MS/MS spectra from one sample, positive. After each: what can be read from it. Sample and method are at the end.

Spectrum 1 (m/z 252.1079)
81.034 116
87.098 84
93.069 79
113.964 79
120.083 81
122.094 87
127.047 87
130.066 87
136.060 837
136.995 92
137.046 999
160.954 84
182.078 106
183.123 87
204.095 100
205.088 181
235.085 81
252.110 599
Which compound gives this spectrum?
Ion C10H14N5O3+, likely [M+H]+ of C10H13N5O3; structure open. A better scan would help confirm this. Estimated probability 0.81. Retention 0.7 min.
Peaks: m/z 81.034 C5H5O+ | m/z 93.069 C7H9+ | m/z 137.046 C5H5N4O+ | m/z 235.085 C10H11N4O3+ | m/z 252.110 C10H14N5O3+ (precursor)
Structure candidates for C10H13N5O3 [M+H]+, most likely first: cordycepin, Nc1ncnc2c1ncn2C1OC(CO)CC1O 0.20 | Oxetanocin A, Nc1ncnc2c1ncn2C1OC(CO)C1CO 0.03 | none of these 0.77

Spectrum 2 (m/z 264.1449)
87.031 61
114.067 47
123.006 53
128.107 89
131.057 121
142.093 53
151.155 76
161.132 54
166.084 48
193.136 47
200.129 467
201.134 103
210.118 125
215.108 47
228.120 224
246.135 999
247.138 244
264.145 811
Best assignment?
Ion C11H22NO6+, likely [M+H]+ of C11H21NO6; structure open. Likely class: Carboxylic acids and derivatives. A better scan would help confirm this. Estimated probability 0.90. Retention 0.8 min.
Peaks: m/z 128.107 C7H14NO+ | m/z 200.129 C10H18NO3+ | m/z 246.135 C11H20NO5+ | m/z 264.145 C11H22NO6+ (precursor)
Structure candidates for C11H21NO6 [M+H]+, most likely first: CC(C)CC(NCC(=O)C(O)C(O)CO)C(=O)O 0.17 | CC(C)CC(NCC1(O)OCC(O)C1O)C(=O)O (in silico) 0.05 | none of these 0.78

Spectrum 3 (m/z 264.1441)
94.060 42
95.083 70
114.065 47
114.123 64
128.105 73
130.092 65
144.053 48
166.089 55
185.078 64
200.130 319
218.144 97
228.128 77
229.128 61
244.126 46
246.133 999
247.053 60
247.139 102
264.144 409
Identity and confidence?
Best ion formula, uncertain: C11H22NO6+. Estimated probability 0.72. Retention 0.8 min.
Peaks: m/z 200.130 C10H18NO3+ | m/z 246.133 C11H20NO5+ | m/z 264.144 C11H22NO6+ (precursor)

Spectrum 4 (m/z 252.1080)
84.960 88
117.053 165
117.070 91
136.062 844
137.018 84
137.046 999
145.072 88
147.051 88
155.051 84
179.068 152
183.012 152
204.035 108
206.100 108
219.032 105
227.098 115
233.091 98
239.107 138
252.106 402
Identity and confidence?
Best ion formula, uncertain: C10H14N5O3+. Estimated probability 0.68. Retention 0.7 min.
Peaks: m/z 136.062 C5H6N5+ | m/z 137.046 C5H5N4O+ | m/z 145.072 C4H9N4O2+
Structure candidates for C10H13N5O3 [M+H]+, most likely first: cordycepin, Nc1ncnc2c1ncn2C1OC(CO)CC1O 0.16 | 5'-deoxyadenosine, CC1OC(n2cnc3c(N)ncnc32)C(O)C1O 0.04 | none of these 0.80

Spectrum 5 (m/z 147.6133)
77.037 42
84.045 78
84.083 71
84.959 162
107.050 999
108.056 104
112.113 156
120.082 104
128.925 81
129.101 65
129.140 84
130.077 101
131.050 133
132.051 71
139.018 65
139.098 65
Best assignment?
No confident formula. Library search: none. Retention 0.9 min.

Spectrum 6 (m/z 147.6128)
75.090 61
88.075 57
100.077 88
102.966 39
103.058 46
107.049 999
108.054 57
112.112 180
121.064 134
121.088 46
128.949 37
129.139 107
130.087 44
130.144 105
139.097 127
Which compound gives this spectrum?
No confident formula. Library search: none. Retention 0.9 min.

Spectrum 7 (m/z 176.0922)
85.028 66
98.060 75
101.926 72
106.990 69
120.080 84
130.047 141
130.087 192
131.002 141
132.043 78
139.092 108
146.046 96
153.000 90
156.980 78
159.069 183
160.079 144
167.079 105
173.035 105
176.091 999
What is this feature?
Best ion formula, uncertain: C7H14NO4+. Retention 0.7 min.

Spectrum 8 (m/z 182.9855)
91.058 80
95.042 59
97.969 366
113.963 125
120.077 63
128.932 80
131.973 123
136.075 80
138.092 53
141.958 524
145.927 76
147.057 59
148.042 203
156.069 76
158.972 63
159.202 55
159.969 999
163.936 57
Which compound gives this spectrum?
Likely inorganic or metal-containing ion. Estimated probability 0.80. Retention 0.7 min.

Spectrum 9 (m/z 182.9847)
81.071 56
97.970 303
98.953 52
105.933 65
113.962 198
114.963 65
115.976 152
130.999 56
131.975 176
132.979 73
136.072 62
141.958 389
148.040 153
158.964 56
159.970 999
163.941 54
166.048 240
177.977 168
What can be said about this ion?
Likely inorganic or metal-containing ion. Estimated probability 0.80. Retention 0.8 min.

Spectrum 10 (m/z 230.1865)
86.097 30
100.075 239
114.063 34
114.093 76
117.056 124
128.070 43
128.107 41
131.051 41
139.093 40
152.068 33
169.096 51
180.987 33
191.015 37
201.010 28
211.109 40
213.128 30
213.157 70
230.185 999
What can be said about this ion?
Best ion formula, uncertain: C11H24N3O2+. Retention 0.9 min.

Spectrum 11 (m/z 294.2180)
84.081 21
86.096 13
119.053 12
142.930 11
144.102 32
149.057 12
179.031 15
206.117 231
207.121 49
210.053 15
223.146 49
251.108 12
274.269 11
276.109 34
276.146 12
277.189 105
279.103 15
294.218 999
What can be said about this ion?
Best ion formula, uncertain: C16H28N3O2+. Estimated probability 0.57. Retention 0.9 min.
Peaks: m/z 84.081 C5H10N+ | m/z 86.096 C5H12N+ | m/z 144.102 C7H14NO2+ | m/z 206.117 C12H16NO2+ | m/z 223.146 C12H19N2O2+ | m/z 277.189 C16H25N2O2+ | m/z 294.218 C16H28N3O2+ (precursor)

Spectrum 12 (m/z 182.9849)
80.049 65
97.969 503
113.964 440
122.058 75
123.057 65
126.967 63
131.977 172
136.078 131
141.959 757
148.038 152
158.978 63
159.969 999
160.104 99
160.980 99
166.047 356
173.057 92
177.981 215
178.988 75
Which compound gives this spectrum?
Likely inorganic or metal-containing ion. Estimated probability 0.80. Retention 0.8 min.

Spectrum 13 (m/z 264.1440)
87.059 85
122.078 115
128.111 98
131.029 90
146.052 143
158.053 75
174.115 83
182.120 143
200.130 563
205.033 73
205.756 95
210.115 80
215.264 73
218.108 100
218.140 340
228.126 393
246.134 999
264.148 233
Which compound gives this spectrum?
Best ion formula, uncertain: C11H22NO6+. Estimated probability 0.59. Retention 0.9 min.
Peaks: m/z 200.130 C10H18NO3+ | m/z 218.140 C10H20NO4+ | m/z 246.134 C11H20NO5+

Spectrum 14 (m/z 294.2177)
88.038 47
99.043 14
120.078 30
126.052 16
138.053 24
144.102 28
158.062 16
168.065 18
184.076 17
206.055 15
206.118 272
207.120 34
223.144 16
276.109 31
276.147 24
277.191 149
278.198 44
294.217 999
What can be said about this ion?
Ion C16H28N3O2+, likely [M+H]+ of C16H27N3O2; structure open. A better scan would help confirm this. Estimated probability 0.83. Retention 0.9 min.
Peaks: m/z 88.038 C3H6NO2+ | m/z 120.078 C3H10N3O2+ | m/z 144.102 C7H14NO2+ | m/z 206.118 C12H16NO2+ | m/z 223.144 C12H19N2O2+ | m/z 277.191 C16H25N2O2+ | m/z 294.217 C16H28N3O2+ (precursor)

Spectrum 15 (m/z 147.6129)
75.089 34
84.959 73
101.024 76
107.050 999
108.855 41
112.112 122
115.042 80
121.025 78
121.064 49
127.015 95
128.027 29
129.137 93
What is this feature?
No confident formula. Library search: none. Retention 0.9 min.

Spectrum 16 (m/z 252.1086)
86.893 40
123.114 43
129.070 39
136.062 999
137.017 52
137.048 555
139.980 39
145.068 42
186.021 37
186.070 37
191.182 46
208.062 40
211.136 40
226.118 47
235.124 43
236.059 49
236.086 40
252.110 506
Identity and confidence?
Ion C10H14N5O3+, likely [M+H]+ of C10H13N5O3; structure open. A better scan would help confirm this. Estimated probability 0.84. Retention 0.9 min.
Peaks: m/z 136.062 C5H6N5+ | m/z 252.110 C10H14N5O3+ (precursor)
Structure candidates for C10H13N5O3 [M+H]+, most likely first: cordycepin, Nc1ncnc2c1ncn2C1OC(CO)CC1O 0.19 | 5'-deoxyadenosine, CC1OC(n2cnc3c(N)ncnc32)C(O)C1O 0.05 | Oxetanocin A, Nc1ncnc2c1ncn2C1OC(CO)C1CO 0.04 | none of these 0.72

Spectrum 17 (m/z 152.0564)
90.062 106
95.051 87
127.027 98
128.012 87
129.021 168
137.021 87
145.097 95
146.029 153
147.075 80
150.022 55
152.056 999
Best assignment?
Composition C5H6N5O+; not identified further. A better scan would help confirm this. Retention 0.8 min.

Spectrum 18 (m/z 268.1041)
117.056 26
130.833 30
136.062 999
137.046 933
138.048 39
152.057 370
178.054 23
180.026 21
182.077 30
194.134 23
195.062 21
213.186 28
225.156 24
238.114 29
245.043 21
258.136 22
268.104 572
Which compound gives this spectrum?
[M+H]+ of C10H13N5O4; best candidate, uncertain: Adenosine, Nc1ncnc2c1ncn2C1OC(CO)C(O)C1O. Estimated probability 0.63. Retention 0.9 min.
Peaks: m/z 136.062 C5H6N5+ | m/z 137.046 C5H5N4O+ | m/z 152.057 C5H6N5O+ | m/z 268.104 C10H14N5O4+ (precursor)
Structure candidates for C10H13N5O4 [M+H]+, most likely first: Adenosine, Nc1ncnc2c1ncn2C1OC(CO)C(O)C1O 0.63 | 2'-Deoxyguanosine, N=c1nc(O)c2ncn(C3CC(O)C(CO)O3)c2[nH]1 0.03 | none of these 0.34

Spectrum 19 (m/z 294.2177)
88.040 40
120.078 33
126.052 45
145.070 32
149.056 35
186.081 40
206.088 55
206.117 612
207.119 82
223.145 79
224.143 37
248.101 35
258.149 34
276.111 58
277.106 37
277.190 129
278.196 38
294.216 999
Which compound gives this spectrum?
Ion C16H28N3O2+, likely [M+H]+ of C16H27N3O2; structure open. A better scan would help confirm this. Estimated probability 0.82. Retention 0.9 min.
Peaks: m/z 88.040 C3H6NO2+ | m/z 120.078 C3H10N3O2+ | m/z 206.117 C12H16NO2+ | m/z 223.145 C12H19N2O2+ | m/z 277.190 C16H25N2O2+ | m/z 294.216 C16H28N3O2+ (precursor)

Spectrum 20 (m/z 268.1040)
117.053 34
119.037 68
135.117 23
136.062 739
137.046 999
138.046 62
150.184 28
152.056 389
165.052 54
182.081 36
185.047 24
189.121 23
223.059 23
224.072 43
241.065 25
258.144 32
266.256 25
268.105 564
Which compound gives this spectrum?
[M+H]+ of C10H13N5O4; best candidate, uncertain: Adenosine, Nc1ncnc2c1ncn2C1OC(CO)C(O)C1O. Likely class: Purine nucleosides. Estimated probability 0.63. Retention 0.8 min.
Peaks: m/z 136.062 C5H6N5+ | m/z 137.046 C5H5N4O+ | m/z 152.056 C5H6N5O+ | m/z 268.105 C10H14N5O4+ (precursor)
Structure candidates for C10H13N5O4 [M+H]+, most likely first: Adenosine, Nc1ncnc2c1ncn2C1OC(CO)C(O)C1O 0.63 | 2'-Deoxyguanosine, N=c1nc(O)c2ncn(C3CC(O)C(CO)O3)c2[nH]1 0.03 | none of these 0.34

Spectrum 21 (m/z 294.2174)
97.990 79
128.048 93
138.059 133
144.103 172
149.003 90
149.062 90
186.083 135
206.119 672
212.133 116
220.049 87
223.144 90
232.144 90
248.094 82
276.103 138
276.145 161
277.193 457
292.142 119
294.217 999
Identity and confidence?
Best ion formula, uncertain: C16H28N3O2+. Retention 0.7 min.

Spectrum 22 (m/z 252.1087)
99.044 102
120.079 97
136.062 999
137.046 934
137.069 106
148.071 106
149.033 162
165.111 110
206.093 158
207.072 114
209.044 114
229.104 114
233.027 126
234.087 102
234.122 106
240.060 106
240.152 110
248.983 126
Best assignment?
Ion C10H14N5O3+, likely [M+H]+ of C10H13N5O3; structure open. Estimated probability 0.73. Retention 0.7 min.
Peaks: m/z 99.044 C5H7O2+ | m/z 136.062 C5H6N5+ | m/z 137.046 C5H5N4O+ | m/z 148.071 C4H10N3O3+ | m/z 149.033 C7H5N2O2+
Structure candidates for C10H13N5O3 [M+H]+, most likely first: cordycepin, Nc1ncnc2c1ncn2C1OC(CO)CC1O 0.10 | Oxetanocin A, Nc1ncnc2c1ncn2C1OC(CO)C1CO 0.04 | none of these 0.86

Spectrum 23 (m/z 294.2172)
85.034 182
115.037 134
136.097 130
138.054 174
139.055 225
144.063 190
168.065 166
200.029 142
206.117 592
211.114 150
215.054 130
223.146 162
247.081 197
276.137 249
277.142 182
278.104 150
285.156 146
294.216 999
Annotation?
No confident formula. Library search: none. Retention 0.7 min.

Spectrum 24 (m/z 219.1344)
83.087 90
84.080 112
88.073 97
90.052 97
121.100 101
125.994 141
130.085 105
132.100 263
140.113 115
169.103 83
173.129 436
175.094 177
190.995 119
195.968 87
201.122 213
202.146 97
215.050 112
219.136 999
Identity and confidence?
Ion C9H19N2O4+, likely [M+H]+ of C9H18N2O4; structure open. Retention 0.9 min.

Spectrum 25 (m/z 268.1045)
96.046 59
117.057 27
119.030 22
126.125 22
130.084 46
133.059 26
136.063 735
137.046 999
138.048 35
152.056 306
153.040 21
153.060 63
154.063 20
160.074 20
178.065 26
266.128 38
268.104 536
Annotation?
[M+H]+ of C10H13N5O4; best candidate, uncertain: Adenosine, Nc1ncnc2c1ncn2C1OC(CO)C(O)C1O. Estimated probability 0.62. Retention 0.9 min.
Peaks: m/z 96.046 C5H6NO+ | m/z 136.063 C5H6N5+ | m/z 137.046 C5H5N4O+ | m/z 152.056 C5H6N5O+ | m/z 268.104 C10H14N5O4+ (precursor)
Structure candidates for C10H13N5O4 [M+H]+, most likely first: Adenosine, Nc1ncnc2c1ncn2C1OC(CO)C(O)C1O 0.62 | 2'-Deoxyguanosine, N=c1nc(O)c2ncn(C3CC(O)C(CO)O3)c2[nH]1 0.03 | none of these 0.35

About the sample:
Sample origin: Mus musculus
Mass spectrometer: maXis
Study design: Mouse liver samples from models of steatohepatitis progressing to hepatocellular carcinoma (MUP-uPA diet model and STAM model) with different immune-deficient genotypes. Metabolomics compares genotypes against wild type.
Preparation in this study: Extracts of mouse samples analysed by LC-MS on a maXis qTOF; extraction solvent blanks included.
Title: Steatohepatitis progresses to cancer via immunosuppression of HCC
